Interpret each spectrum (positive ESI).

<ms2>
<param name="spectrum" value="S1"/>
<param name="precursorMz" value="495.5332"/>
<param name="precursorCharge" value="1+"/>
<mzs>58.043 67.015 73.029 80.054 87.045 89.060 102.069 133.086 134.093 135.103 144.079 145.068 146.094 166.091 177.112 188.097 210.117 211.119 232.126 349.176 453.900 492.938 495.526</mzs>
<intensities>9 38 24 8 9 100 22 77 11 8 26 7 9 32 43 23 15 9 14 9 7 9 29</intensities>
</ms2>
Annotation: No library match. No confident formula. It comes off at 12.8 min.

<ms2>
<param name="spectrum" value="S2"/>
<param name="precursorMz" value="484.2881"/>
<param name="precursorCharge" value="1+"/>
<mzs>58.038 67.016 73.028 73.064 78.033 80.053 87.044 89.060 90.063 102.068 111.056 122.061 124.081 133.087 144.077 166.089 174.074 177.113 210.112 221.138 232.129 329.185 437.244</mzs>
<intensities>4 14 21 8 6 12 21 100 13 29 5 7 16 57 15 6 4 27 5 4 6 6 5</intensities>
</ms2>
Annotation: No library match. No confident formula. It comes off at 12.8 min.

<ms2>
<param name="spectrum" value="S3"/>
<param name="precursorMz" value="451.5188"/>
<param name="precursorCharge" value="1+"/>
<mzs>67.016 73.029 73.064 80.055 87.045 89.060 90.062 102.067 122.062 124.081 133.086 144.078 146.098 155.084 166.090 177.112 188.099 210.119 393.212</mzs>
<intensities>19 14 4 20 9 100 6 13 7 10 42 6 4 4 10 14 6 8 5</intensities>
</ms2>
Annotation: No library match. No confident formula. It comes off at 12.6 min.

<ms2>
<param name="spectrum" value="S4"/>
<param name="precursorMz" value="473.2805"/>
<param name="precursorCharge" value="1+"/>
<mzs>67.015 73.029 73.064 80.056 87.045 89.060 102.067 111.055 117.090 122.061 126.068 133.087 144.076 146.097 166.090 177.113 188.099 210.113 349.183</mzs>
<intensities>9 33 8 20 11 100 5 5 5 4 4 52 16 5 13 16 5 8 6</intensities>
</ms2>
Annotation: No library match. No confident formula. It comes off at 12.7 min.

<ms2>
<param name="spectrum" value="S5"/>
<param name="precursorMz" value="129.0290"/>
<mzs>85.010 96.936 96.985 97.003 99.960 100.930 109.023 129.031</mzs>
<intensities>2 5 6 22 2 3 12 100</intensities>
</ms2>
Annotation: Reads as inorganic or metal-containing ion. A better scan would help confirm this. (p = 0.75). It comes off at 12.8 min.

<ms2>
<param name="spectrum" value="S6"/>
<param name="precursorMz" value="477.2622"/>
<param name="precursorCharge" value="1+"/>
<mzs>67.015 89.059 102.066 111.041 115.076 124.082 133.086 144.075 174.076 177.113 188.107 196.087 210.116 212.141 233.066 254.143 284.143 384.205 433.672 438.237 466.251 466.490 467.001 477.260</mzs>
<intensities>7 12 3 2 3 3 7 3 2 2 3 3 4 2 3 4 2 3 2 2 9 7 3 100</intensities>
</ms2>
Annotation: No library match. No confident formula. It comes off at 12.7 min.

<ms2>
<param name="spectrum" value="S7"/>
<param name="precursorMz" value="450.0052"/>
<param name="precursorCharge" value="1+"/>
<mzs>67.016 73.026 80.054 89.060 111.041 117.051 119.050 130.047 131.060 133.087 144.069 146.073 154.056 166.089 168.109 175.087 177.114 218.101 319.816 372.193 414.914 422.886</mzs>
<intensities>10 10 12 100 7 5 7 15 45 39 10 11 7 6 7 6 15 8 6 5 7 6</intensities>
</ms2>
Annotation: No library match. No confident formula. It comes off at 12.6 min.

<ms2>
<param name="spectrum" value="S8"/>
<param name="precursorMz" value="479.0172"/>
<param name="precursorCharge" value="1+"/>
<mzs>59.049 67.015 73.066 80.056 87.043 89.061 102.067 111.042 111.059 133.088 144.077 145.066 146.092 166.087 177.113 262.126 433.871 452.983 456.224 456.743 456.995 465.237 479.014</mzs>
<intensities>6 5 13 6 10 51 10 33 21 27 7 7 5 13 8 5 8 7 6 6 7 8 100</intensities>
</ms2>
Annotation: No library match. No confident formula. It comes off at 12.7 min.

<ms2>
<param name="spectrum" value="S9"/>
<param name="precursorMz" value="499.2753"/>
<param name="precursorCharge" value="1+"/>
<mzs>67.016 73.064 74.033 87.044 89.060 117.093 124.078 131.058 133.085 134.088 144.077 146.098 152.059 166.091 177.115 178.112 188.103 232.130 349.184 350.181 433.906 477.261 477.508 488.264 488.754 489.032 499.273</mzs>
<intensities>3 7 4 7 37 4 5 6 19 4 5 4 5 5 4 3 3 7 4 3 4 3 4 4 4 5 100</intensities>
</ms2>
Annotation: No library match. No confident formula. It comes off at 12.8 min.

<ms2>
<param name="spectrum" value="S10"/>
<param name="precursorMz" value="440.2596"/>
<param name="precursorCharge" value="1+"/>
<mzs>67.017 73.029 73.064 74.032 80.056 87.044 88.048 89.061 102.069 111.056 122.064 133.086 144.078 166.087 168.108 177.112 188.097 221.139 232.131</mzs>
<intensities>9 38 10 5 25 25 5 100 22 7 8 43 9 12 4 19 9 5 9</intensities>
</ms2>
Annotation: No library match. No confident formula. It comes off at 12.5 min.

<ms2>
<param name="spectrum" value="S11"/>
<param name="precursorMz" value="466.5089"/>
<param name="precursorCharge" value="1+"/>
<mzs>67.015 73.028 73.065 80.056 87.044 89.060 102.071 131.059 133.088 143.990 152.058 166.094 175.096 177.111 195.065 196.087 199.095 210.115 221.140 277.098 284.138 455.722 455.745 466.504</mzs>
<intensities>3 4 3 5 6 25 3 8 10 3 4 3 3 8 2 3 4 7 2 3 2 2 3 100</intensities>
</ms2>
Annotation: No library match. No confident formula. It comes off at 12.6 min.

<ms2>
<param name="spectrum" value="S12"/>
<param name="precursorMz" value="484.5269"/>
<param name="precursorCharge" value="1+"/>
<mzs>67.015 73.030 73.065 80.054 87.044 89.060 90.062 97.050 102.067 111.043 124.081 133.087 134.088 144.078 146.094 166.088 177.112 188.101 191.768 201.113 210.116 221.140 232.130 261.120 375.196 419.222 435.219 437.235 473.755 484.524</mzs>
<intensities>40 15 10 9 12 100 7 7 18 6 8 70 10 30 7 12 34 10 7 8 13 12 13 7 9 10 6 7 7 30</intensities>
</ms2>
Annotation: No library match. No confident formula. It comes off at 12.7 min.

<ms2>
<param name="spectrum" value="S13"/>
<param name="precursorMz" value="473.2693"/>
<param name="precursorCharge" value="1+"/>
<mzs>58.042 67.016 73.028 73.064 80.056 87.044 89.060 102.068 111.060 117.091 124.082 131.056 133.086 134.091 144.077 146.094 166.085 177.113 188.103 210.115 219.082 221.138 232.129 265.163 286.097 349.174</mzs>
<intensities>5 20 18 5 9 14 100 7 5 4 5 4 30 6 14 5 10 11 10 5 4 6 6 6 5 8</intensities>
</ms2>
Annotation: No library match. No confident formula. It comes off at 12.7 min.

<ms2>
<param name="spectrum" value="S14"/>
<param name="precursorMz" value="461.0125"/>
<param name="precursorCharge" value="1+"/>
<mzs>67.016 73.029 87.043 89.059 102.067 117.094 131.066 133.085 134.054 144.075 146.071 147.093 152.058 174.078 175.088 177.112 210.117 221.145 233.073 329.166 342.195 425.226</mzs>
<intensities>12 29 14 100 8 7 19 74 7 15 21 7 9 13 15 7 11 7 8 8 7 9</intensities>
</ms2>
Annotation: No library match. No confident formula. It comes off at 12.6 min.

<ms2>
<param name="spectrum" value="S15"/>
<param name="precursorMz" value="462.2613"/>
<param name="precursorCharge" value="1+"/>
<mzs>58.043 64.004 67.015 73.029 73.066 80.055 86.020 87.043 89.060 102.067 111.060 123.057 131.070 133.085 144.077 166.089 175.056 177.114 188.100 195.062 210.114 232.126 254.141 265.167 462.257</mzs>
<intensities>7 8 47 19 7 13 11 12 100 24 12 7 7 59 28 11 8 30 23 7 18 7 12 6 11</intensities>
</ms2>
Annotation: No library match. No confident formula. It comes off at 12.6 min.

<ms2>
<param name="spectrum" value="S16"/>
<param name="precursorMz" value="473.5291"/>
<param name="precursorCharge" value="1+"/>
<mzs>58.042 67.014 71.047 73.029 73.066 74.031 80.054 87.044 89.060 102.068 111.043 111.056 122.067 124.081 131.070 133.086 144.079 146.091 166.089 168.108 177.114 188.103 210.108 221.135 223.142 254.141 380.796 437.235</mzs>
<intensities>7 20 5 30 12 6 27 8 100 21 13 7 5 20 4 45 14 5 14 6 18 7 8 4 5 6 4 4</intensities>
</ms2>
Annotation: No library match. No confident formula. It comes off at 12.7 min.

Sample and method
Species: Mus musculus
MS platform: 6545 Q-TOF LC/MS
Preparation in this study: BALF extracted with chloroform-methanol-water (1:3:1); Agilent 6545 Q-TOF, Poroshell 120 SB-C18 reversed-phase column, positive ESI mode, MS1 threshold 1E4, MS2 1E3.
Latitude and longitude as deposited: 40.00 N, 83.02 W
Material: bronchoalveolar lavage fluid
Health: ARDS
Treatment: ARDS, engineered EVs (IL10)
Extract: chloroform-methanol-water (1:3:1)
Data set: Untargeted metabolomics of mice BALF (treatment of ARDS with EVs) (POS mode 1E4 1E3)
